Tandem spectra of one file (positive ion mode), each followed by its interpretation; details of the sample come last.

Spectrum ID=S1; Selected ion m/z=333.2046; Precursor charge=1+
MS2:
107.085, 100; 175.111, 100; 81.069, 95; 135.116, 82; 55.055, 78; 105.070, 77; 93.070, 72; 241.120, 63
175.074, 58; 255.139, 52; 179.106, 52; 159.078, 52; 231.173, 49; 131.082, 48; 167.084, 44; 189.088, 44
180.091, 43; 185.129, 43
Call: Ion C20H29O4+, likely [M+H]+ of C20H28O4; structure open. Retention time: 11.4 min.

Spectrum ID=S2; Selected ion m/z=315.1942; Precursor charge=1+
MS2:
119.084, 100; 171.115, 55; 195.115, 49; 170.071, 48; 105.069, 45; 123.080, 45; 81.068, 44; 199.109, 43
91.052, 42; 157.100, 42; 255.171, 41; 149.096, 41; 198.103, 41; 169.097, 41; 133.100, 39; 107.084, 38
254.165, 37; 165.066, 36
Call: The ion is C20H27O3+. Some main peaks are unassigned, so the spectrum may be mixed. Retention time: 11.4 min.

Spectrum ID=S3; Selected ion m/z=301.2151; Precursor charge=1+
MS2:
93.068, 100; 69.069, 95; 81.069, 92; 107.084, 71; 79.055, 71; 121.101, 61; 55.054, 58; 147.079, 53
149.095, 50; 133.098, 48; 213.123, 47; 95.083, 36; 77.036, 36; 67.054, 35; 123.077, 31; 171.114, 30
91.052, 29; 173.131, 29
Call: The ion is C20H29O2+. Some main peaks are unassigned, so the spectrum may be mixed. Retention time: 11.4 min.

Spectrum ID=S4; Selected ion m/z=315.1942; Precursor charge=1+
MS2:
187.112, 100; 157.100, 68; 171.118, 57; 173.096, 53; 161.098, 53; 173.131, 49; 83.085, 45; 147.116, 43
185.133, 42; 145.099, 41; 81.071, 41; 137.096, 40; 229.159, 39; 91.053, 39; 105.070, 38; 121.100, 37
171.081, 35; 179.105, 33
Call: The ion is C20H27O3+. Retention time: 11.3 min.

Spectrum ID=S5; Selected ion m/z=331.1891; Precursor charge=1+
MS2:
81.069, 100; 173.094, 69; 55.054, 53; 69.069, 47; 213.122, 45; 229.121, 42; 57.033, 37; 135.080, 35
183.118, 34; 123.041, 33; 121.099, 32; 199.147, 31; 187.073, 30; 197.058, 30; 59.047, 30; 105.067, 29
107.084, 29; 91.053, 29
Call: Ion C20H27O4+, likely [M+H]+ of C20H26O4; structure open. Some main peaks are unassigned, so the spectrum may be mixed. Retention time: 11.4 min.

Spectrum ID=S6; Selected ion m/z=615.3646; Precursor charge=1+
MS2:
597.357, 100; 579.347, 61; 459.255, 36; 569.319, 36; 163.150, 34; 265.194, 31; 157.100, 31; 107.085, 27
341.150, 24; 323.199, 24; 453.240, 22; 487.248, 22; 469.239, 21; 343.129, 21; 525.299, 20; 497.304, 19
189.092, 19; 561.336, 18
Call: Losses from the precursor: H2O to 597.357, 2 H2O to 579.347, 3 H2O to 561.336. By mass alone: 107.085 C8H11+. No confident formula. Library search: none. Retention time: 11.3 min.

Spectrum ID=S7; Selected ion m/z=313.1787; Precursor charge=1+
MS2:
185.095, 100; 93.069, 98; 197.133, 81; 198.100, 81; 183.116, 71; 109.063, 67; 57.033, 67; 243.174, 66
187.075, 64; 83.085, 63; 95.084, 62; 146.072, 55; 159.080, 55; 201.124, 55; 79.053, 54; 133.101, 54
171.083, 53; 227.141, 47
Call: Best ion formula, uncertain: C20H25O3+. Retention time: 11.4 min.

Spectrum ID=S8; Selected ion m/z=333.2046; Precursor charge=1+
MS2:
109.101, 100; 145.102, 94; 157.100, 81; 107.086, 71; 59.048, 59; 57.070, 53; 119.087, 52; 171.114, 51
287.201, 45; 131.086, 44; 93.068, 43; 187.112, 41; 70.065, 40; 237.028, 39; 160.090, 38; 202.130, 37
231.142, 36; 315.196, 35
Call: Losses from the precursor: H2O to 315.196, CH2O2 to 287.201. By mass alone: 145.102 C11H13+, 131.086 C10H11+, 109.101 C8H13+, 107.086 C8H11+, 70.065 C4H8N+, 57.070 C4H9+. No confident formula. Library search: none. Retention time: 11.5 min.

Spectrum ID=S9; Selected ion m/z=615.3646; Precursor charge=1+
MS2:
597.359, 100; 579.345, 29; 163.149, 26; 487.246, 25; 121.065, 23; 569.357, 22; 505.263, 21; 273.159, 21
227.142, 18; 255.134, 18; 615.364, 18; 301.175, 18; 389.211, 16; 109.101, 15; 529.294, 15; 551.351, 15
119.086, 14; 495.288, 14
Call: Best ion formula, uncertain: C39H51O6+. Retention time: 11.3 min.
Peaks:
- 109.101 C8H13+
- 119.086 C9H11+
- 121.065 C8H9O+
- 227.142 C16H19O+
- 389.211 C26H29O3+
- 495.288 C34H39O3+
- 529.294 C34H41O5+ loss of C5H10O
- 551.351 C38H47O3+ loss of CH2O2 + H2O
- 579.345 C39H47O4+ loss of 2 H2O
- 597.359 C39H49O5+ loss of H2O
- 615.364 C39H51O6+ (precursor)

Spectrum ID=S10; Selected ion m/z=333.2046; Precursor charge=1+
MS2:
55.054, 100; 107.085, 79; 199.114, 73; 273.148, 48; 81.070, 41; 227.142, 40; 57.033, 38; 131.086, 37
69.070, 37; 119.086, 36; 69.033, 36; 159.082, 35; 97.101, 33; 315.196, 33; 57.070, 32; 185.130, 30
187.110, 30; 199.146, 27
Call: Ion C20H29O4+, likely [M+H]+ of C20H28O4; structure open. Retention time: 11.4 min.
Peaks:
- 55.054 C4H7+
- 57.033 C3H5O+
- 57.070 C4H9+
- 69.033 C4H5O+
- 69.070 C5H9+
- 81.070 C6H9+
- 97.101 C7H13+
- 107.085 C8H11+
- 119.086 C9H11+
- 131.086 C10H11+
- 273.148 C17H21O3+ loss of C3H8O
- 315.196 C20H27O3+ loss of H2O

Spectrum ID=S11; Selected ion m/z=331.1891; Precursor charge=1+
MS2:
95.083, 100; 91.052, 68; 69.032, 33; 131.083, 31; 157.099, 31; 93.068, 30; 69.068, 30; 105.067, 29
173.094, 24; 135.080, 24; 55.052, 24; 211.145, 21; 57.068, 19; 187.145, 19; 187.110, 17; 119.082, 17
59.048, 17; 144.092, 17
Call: Best ion formula, uncertain: C20H27O4+. Some main peaks are unassigned, so the spectrum may be mixed. Retention time: 11.4 min.

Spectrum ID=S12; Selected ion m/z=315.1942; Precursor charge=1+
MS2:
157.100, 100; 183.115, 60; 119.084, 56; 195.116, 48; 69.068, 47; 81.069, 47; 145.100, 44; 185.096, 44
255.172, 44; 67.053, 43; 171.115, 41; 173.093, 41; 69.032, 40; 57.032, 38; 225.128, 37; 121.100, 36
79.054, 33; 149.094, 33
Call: Best ion formula, uncertain: C20H27O3+. Retention time: 11.4 min.

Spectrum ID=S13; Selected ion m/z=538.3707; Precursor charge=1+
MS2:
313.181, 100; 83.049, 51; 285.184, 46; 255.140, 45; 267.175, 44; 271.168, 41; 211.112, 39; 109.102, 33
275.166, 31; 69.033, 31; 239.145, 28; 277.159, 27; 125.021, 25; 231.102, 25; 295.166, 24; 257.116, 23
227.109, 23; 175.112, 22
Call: Best ion formula, uncertain: C30H52NO7+. Retention time: 11.4 min.

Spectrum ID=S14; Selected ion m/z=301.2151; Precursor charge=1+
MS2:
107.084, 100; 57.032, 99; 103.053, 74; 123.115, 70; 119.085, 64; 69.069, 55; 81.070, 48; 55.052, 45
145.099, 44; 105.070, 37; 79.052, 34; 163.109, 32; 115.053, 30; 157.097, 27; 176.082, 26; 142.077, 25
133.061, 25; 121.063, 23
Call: Best ion formula, uncertain: C20H29O2+. Retention time: 11.5 min.

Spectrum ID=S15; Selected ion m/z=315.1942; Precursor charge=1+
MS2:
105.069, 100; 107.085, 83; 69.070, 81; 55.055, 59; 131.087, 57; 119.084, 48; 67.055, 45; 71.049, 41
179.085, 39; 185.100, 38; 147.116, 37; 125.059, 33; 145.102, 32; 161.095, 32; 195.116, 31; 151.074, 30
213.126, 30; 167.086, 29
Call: The ion is C20H27O3+. Retention time: 11.5 min.

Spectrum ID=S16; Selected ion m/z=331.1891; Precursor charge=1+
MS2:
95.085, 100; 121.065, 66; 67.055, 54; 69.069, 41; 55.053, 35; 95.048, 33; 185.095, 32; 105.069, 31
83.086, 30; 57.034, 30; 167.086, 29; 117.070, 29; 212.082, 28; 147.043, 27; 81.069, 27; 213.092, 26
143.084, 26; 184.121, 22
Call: Ion C20H27O4+, likely [M+H]+ of C20H26O4; structure open. Retention time: 11.5 min.
Peaks:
- 55.053 C4H7+
- 57.034 C3H5O+
- 67.055 C5H7+
- 69.069 C5H9+
- 83.086 C6H11+
- 95.048 C6H7O+
- 95.085 C7H11+
- 117.070 C9H9+
- 121.065 C8H9O+
- 147.043 C9H7O2+
- 167.086 C13H11+
- 212.082 C14H12O2+•
- 213.092 C14H13O2+
Structure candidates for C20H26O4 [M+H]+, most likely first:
- Jolkinolide B, CC1=C2C3OC34CCC3C(C)(C)CCCC3(C)C4C3OC23OC1=O (0.20)
- none of these (0.80)

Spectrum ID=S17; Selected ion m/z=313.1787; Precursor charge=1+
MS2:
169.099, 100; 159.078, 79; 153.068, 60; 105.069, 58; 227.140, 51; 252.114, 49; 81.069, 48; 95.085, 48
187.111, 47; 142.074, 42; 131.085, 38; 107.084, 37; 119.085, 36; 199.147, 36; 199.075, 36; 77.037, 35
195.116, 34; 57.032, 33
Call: Best ion formula, uncertain: C20H25O3+. Some main peaks are unassigned, so the spectrum may be mixed. Retention time: 11.4 min.

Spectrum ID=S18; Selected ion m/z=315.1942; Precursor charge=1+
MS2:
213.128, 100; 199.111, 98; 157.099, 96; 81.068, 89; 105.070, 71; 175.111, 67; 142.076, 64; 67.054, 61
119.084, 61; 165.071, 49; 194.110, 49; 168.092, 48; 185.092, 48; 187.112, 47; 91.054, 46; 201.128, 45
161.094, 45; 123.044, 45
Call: The ion is C20H27O3+. Retention time: 11.3 min.

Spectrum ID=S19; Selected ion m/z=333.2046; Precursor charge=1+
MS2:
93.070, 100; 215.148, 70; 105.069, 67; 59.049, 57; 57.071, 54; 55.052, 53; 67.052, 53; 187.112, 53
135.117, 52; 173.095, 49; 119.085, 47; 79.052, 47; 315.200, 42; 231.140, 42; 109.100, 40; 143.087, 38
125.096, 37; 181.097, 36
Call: Ion C20H29O4+, likely [M+H]+ of C20H28O4; structure open. Retention time: 11.4 min.

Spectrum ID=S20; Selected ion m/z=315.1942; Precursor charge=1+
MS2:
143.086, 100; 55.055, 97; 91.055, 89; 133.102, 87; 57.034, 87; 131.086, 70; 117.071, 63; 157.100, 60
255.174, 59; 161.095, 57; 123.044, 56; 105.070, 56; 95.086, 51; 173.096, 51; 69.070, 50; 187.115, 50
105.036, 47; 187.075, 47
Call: Ion C20H27O3+, likely [M+H]+ of C20H26O3; structure open. Retention time: 11.5 min.
Peaks:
- 55.055 C4H7+
- 57.034 C3H5O+
- 69.070 C5H9+
- 91.055 C7H7+
- 95.086 C7H11+
- 105.070 C8H9+
- 117.071 C9H9+
- 123.044 C7H7O2+
- 131.086 C10H11+
- 133.102 C10H13+
- 143.086 C11H11+
- 157.100 C12H13+
- 173.096 C12H13O+
- 187.075 C12H11O2+
- 255.174 C18H23O+ loss of C2H4O2
Structure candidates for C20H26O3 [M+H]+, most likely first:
- 4-Oxoretinoic acid, CC(C=CC1=C(C)C(=O)CCC1(C)C)=CC=CC(C)=CC(=O)O (0.45)
- COC(=O)C=C(C)C=CC=C(C)C=CC1=C(C)C(=O)CCC1C (0.05)
- none of these (0.50)

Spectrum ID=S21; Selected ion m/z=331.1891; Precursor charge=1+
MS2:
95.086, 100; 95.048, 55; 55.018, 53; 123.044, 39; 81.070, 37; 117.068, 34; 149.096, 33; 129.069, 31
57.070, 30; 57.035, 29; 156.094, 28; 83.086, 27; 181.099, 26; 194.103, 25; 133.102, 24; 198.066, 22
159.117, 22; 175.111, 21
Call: Ion C20H27O4+, likely [M+H]+ of C20H26O4; structure open. Retention time: 11.5 min.
Peaks:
- 55.018 C3H3O+
- 57.070 C4H9+
- 81.070 C6H9+
- 83.086 C6H11+
- 95.048 C6H7O+
- 95.086 C7H11+
- 123.044 C7H7O2+
- 129.069 C10H9+
- 133.102 C10H13+
- 149.096 C10H13O+
- 156.094 C12H12+•
- 159.117 C12H15+

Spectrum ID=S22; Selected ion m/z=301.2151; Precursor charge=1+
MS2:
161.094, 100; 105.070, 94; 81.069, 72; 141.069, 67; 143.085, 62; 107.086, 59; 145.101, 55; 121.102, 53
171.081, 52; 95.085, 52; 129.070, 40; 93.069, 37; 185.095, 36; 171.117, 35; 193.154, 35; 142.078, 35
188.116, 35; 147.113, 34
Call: Best ion formula, uncertain: C20H29O2+. Retention time: 11.4 min.
Peaks:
- 95.085 C7H11+
- 105.070 C8H9+
- 107.086 C8H11+
- 129.070 C10H9+
- 142.078 C11H10+•
- 143.085 C11H11+
- 145.101 C11H13+
- 171.081 C12H11O+
- 171.117 C13H15+
- 185.095 C13H13O+

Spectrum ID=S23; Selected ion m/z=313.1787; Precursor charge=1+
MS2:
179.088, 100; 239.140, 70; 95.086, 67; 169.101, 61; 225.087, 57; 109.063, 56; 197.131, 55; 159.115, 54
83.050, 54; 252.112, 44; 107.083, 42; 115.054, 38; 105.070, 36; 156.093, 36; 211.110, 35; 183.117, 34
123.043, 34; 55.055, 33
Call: The ion is C20H25O3+. Retention time: 11.4 min.

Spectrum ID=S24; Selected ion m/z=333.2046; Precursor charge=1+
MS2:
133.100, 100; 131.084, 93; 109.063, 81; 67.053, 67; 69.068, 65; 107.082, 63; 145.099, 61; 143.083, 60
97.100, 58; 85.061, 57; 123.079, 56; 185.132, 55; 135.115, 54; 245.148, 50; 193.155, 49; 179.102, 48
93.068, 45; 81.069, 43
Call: The ion is C20H29O4+. Some main peaks are unassigned, so the spectrum may be mixed. Retention time: 11.4 min.

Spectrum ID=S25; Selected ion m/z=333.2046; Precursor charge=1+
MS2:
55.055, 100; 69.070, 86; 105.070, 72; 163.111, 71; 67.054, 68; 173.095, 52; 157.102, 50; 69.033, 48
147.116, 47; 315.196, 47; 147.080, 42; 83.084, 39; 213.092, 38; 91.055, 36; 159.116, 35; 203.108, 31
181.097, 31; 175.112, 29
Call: Ion C20H29O4+, likely [M+H]+ of C20H28O4; structure open. Retention time: 11.4 min.
Peaks:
- 55.055 C4H7+
- 67.054 C5H7+
- 69.033 C4H5O+
- 69.070 C5H9+
- 91.055 C7H7+
- 105.070 C8H9+
- 147.080 C10H11O+
- 147.116 C11H15+
- 157.102 C12H13+
- 159.116 C12H15+
- 163.111 C11H15O+
- 175.112 C12H15O+
- 315.196 C20H27O3+ loss of H2O

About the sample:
Species: Sandwithia guyanensis
MS platform: 6520 Quadrupole Time-of-Flight LC/MS
Preparation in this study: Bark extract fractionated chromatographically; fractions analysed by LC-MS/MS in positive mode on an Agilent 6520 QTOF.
Material: bark
Fraction: F6
Study: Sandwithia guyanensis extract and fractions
